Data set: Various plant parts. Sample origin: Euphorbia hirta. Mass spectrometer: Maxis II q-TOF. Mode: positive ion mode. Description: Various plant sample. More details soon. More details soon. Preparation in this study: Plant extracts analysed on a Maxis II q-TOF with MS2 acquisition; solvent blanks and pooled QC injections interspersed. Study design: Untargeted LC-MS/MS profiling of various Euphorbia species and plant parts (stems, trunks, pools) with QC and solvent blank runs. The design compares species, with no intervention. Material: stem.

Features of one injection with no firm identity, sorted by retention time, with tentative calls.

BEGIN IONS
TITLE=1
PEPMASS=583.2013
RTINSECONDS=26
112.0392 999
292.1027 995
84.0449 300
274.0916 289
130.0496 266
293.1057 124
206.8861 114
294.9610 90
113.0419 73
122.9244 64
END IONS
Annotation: The ion at 292.1027 would be the monomer if this is a proton-bound dimer. Low-mass fragments fit 130.0496 C5H8NO3+, 112.0392 C5H6NO2+, 84.0449 C4H6NO+. Commonly read as 84.0449 (glutamate or glutamine fragment), though other structures fit.

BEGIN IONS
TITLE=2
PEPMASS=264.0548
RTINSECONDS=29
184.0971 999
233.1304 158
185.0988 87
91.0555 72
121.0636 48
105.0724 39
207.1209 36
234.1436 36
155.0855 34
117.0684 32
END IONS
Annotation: Ion formula probably C9H14NO6S+. Estimated probability 0.59.
Peak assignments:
  184.0971: C9H14NO3+ (SO3 lost)
  121.0636: C8H9O+ (CH5NO5S lost)

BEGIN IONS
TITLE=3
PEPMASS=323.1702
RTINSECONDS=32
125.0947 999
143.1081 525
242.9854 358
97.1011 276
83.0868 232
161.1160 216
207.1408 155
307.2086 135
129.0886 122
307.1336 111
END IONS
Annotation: C14H27O8+; most likely C14H26O8 as [M+H]+. No structure assigned.

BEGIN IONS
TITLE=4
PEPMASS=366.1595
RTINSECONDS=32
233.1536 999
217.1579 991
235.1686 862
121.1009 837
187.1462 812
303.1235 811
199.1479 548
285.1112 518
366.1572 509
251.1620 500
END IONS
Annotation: Low-mass fragments fit 121.1009 C9H13+.

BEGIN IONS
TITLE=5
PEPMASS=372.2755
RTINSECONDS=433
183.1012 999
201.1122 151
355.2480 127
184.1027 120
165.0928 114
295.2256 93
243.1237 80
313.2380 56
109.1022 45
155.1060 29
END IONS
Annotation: Ranked ion formulas (unconfirmed): C20H38NO5+ 0.85. If right, neutral C20H34O5, [M+NH4]+. Assuming C20H38NO5+: peaks explained: 355.2480 C20H35O5+, 313.2380 C18H33O4+, 295.2256 C18H31O3+, 243.1237 C12H19O5+, 201.1122 C10H17O4+, 183.1012 C10H15O3+. Precursor loses NH3 to 355.2480.

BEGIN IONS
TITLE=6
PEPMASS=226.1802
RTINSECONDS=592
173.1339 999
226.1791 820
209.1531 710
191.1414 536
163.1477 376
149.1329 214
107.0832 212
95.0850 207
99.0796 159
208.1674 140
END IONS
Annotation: Composition C13H24NO2+; not identified further. Estimated probability 1.00.
Peak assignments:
  226.1791: C13H24NO2+ precursor
  209.1531: C13H21O2+ (NH3 lost)
  208.1674: C13H22NO+ (H2O lost)
  191.1414: C13H19O+ (H2O + NH3 lost)
  163.1477: C12H19+ (CH5NO2 lost)
  99.0796: C6H11O+ (C7H13NO lost)
  95.0850: C7H11+ (C6H13NO2 lost)

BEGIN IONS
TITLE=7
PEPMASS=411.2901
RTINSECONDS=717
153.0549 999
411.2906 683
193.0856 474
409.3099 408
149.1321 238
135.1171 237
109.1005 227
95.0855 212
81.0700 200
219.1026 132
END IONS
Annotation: Ion formula probably C27H39O3+. Estimated probability 0.81.
Peak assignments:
  411.2906: C27H39O3+ precursor
  193.0856: C11H13O3+
  153.0549: C8H9O3+
  135.1171: C10H15+
  109.1005: C8H13+
  95.0855: C7H11+
  81.0700: C6H9+

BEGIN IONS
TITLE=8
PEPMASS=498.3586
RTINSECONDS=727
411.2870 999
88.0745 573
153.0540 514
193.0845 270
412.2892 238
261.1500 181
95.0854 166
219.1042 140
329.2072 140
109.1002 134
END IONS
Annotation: Low-mass fragments fit 95.0854 C7H11+, 88.0745 C4H10NO+.

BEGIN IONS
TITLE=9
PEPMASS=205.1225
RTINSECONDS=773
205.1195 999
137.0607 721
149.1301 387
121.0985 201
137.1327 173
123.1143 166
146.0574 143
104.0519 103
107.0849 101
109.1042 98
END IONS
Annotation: Low-mass fragments fit 107.0849 C8H11+.

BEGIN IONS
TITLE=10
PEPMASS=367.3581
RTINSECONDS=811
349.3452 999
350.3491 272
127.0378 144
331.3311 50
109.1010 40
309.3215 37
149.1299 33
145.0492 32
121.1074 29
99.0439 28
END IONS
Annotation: C24H47O2+; most likely C24H46O2 as [M+H]+. No structure assigned. Estimated probability 0.84.
Peak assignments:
  349.3452: C24H45O+ (H2O lost)
  109.1010: C8H13+

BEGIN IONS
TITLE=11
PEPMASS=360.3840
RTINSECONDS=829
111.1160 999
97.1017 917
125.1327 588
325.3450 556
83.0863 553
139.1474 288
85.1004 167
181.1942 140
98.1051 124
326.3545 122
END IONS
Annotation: C22H50NO2+; most likely C22H46O2 as [M+NH4]+. No structure assigned. Estimated probability 0.86.
Peak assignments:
  325.3450: C22H45O+ (H2O + NH3 lost)
  181.1942: C13H25+ (C9H25NO2 lost)
  139.1474: C10H19+
  125.1327: C9H17+
  111.1160: C8H15+
  97.1017: C7H13+
  85.1004: C6H13+
  83.0863: C6H11+

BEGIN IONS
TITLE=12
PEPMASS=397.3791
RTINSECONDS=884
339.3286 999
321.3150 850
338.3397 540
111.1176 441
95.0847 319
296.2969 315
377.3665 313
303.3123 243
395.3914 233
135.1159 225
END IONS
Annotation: Low-mass fragments fit 135.1159 C10H15+, 111.1176 C8H15+, 95.0847 C7H11+.

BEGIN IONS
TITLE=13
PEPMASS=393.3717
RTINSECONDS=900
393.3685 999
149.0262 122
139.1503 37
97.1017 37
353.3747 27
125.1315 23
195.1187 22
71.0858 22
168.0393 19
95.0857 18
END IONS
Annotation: Composition C24H50NaO2+; not identified further. Another ion of the same compound would help confirm this.

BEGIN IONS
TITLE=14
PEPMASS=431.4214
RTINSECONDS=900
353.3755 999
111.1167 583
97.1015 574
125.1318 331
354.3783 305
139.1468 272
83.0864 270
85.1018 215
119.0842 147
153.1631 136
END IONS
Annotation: Low-mass fragments fit 153.1631 C11H21+, 139.1468 C10H19+, 125.1318 C9H17+, 111.1167 C8H15+, 97.1015 C7H13+, 85.1018 C6H13+, 83.0864 C6H11+.

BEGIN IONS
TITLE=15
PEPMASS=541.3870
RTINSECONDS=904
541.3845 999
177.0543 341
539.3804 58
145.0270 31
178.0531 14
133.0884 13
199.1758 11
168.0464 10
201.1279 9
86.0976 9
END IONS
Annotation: C32H54NaO5+; most likely C32H54O5 as [M+Na]+. No structure assigned. Another ion of the same compound would help confirm this. Estimated probability 0.90.
Peak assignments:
  541.3845: C32H54NaO5+ precursor
  177.0543: C10H9O3+
  145.0270: C9H5O2+

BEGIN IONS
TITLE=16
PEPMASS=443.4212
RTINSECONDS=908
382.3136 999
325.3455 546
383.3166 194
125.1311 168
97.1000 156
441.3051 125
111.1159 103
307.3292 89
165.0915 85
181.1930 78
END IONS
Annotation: Ion formula probably C26H55N2O3+. Another ion of the same compound would help confirm this. Much of the strong signal is not assigned to this ion.

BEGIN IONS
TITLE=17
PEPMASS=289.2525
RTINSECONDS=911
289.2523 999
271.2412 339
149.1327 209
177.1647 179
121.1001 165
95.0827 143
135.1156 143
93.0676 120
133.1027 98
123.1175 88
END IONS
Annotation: Composition C20H33O+; not identified further.

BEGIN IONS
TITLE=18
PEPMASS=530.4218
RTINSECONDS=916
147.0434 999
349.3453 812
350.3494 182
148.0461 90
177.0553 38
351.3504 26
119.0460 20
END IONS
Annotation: C33H56NO4+; most likely C33H52O4 as [M+NH4]+. No structure assigned. Estimated probability 0.73.
Peak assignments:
  349.3453: C24H45O+ (C9H11NO3 lost)
  147.0434: C9H7O2+

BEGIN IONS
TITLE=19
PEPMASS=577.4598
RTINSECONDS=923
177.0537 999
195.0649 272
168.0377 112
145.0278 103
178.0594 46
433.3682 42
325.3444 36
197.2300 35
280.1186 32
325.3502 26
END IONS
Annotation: Ion formula probably C34H61N2O5+. Another ion of the same compound would help confirm this. Estimated probability 0.88.
Peak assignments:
  433.3682: C28H49O3+ (C6H12N2O2 lost)
  195.0649: C10H11O4+
  177.0537: C10H9O3+
  145.0278: C9H5O2+

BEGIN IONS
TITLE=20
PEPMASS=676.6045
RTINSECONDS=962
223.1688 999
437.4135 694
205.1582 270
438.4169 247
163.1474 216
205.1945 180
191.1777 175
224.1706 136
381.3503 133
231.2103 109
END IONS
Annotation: C46H78NO2+; most likely C46H74O2 as [M+NH4]+. No structure assigned. Estimated probability 0.83.
Peak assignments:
  437.4135: C32H53+
  381.3503: C28H45+
  231.2103: C17H27+
  223.1688: C14H23O2+
  205.1945: C15H25+
  205.1582: C14H21O+
  191.1777: C14H23+
  163.1474: C12H19+

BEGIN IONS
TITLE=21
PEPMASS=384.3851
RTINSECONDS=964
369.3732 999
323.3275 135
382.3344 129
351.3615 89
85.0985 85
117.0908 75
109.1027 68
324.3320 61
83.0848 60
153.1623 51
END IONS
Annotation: Composition C24H50NO2+; not identified further.

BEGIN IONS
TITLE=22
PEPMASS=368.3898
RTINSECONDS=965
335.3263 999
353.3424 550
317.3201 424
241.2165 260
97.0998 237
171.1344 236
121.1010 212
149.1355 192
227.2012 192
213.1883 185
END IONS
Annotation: Low-mass fragments fit 121.1010 C9H13+, 97.0998 C7H13+.

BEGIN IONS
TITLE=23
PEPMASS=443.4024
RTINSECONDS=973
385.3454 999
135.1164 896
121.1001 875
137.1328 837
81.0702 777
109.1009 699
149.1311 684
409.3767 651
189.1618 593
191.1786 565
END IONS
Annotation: Ranked ion formulas (unconfirmed): C29H51N2O+ 0.18. Low-mass fragments fit 137.1328 C10H17+, 135.1164 C10H15+, 109.1009 C8H13+, 81.0702 C6H9+.

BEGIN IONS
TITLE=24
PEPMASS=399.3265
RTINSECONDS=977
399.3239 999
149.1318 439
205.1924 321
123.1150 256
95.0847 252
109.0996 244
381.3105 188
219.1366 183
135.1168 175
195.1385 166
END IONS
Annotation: C27H43O2+; most likely C27H42O2 as [M+H]+. No structure assigned. Estimated probability 0.82.
Peak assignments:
  399.3239: C27H43O2+ precursor
  219.1366: C14H19O2+ (C13H24 lost)
  195.1385: C12H19O2+
  135.1168: C10H15+
  95.0847: C7H11+

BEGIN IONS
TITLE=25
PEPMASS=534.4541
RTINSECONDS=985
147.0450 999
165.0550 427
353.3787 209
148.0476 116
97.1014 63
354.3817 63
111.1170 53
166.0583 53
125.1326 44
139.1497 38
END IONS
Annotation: C33H60NO4+; most likely C33H56O4 as [M+NH4]+. No structure assigned.

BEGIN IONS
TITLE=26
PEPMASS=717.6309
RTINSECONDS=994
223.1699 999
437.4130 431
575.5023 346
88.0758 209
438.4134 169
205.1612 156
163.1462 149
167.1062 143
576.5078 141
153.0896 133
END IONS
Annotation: Ion formula probably C48H81N2O2+. Another ion of the same compound would help confirm this. Estimated probability 0.79.
Peak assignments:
  575.5023: C40H65NO+•
  437.4130: C32H53+
  223.1699: C14H23O2+
  167.1062: C10H15O2+
  153.0896: C9H13O2+
  88.0758: C4H10NO+

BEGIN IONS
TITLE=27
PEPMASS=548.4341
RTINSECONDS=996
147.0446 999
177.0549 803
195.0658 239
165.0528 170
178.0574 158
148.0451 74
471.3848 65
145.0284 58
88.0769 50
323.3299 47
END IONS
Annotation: Ion formula probably C33H58NO5+. This scan alone may not settle the call. Estimated probability 0.88.
Peak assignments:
  471.3848: C31H51O3+ (C2H7NO2 lost)
  323.3299: C22H43O+
  195.0658: C10H11O4+
  177.0549: C10H9O3+
  147.0446: C9H7O2+
  145.0284: C9H5O2+

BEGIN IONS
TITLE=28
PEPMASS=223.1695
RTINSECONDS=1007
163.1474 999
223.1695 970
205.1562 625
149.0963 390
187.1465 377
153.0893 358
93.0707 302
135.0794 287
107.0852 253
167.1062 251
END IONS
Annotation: C14H23O2+; most likely C14H22O2 as [M+H]+. No structure assigned. Estimated probability 0.88.
Peak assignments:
  223.1695: C14H23O2+ precursor
  187.1465: C14H19+ (2 H2O lost)
  167.1062: C10H15O2+ (C4H8 lost)
  163.1474: C12H19+ (C2H4O2 lost)
  153.0893: C9H13O2+ (C5H10 lost)
  149.0963: C10H13O+ (C4H10O lost)
  135.0794: C9H11O+ (C5H12O lost)
  107.0852: C8H11+ (C6H12O2 lost)
  93.0707: C7H9+ (C7H14O2 lost)

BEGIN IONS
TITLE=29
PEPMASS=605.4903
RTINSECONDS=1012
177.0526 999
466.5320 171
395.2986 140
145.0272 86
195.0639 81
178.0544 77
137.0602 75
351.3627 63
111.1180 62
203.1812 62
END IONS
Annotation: Composition C36H65N2O5+; not identified further. Another ion of the same compound would help confirm this. Much of the strong signal is not assigned to this ion.

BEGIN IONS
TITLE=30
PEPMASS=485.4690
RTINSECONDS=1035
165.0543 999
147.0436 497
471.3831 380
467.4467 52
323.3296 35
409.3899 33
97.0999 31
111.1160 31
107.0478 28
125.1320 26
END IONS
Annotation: Composition C29H61N2O3+; not identified further. Another ion of the same compound would help confirm this.

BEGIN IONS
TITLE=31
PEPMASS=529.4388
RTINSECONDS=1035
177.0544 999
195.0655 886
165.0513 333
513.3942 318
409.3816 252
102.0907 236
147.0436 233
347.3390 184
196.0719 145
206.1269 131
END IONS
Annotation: No annotation.

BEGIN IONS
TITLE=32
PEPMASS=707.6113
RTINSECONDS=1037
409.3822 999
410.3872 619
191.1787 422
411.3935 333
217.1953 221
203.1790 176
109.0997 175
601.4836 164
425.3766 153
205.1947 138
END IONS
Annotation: Unknown.

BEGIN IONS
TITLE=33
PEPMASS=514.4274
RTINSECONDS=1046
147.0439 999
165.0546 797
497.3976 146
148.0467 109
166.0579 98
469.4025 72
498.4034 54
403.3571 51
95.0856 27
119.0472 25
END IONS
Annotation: Ranked ion formulas (unconfirmed): C33H56NO3+ 0.89. Assuming C33H56NO3+: main product ions: 497.3976 C33H53O3+, 469.4025 C32H53O2+, 403.3571 C27H47O2+, 165.0546 C9H9O3+, 147.0439 C9H7O2+. Precursor loses NH3 to 497.3976.

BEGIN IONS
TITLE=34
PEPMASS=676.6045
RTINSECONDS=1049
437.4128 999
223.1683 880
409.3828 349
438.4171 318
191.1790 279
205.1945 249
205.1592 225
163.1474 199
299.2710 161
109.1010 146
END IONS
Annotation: C46H78NO2+; most likely C46H74O2 as [M+NH4]+. No structure assigned. Estimated probability 0.82.
Peak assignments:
  437.4128: C32H53+
  409.3828: C30H49+
  299.2710: C22H35+
  223.1683: C14H23O2+
  205.1945: C15H25+
  205.1592: C14H21O+
  191.1790: C14H23+
  163.1474: C12H19+
  109.1010: C8H13+
